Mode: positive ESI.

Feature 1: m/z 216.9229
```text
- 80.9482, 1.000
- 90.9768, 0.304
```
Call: Reads as salt cluster ion (C2H2O4ClNa4+). RT = 13.1 min

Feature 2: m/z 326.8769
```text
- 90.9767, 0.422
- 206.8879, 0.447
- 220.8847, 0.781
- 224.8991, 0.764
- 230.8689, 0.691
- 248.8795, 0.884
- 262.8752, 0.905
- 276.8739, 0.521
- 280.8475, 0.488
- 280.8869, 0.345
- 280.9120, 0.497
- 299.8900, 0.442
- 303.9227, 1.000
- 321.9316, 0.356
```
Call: Likely inorganic or metal-containing ion. RT = 13.1 min

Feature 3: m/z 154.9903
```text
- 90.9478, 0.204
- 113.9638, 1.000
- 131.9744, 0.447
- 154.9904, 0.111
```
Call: Likely inorganic or metal-containing ion. RT = 13.1 min

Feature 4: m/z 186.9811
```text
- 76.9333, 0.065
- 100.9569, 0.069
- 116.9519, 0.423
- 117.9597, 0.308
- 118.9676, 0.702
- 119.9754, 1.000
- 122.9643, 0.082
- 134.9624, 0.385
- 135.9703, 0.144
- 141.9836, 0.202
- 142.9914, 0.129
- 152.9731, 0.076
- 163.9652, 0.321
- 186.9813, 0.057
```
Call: Likely inorganic or metal-containing ion. RT = 13.1 min

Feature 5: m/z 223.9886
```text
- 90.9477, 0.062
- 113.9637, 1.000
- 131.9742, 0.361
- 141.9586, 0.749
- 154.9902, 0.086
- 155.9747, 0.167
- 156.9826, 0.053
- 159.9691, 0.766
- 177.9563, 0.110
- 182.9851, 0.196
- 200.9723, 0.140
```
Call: Likely inorganic or metal-containing ion. RT = 13.1 min

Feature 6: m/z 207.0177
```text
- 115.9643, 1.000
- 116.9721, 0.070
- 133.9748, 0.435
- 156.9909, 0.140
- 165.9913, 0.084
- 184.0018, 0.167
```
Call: Likely inorganic or metal-containing ion. A better scan would help confirm this. RT = 13.1 min

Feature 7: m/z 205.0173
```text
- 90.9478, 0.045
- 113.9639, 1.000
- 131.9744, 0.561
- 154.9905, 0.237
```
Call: Likely inorganic or metal-containing ion. RT = 13.1 min

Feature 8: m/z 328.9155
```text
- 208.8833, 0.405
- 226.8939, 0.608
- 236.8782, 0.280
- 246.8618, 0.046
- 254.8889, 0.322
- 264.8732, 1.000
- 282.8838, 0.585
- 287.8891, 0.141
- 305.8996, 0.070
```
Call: Likely inorganic or metal-containing ion. RT = 13.1 min

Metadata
Source given for the study: environmental samples
MS platform: Q Exactive
Study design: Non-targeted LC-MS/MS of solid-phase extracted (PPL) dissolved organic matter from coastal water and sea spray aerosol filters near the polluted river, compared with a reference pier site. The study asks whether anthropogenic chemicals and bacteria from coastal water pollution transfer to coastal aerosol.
Material: aerosol filter extract
Title: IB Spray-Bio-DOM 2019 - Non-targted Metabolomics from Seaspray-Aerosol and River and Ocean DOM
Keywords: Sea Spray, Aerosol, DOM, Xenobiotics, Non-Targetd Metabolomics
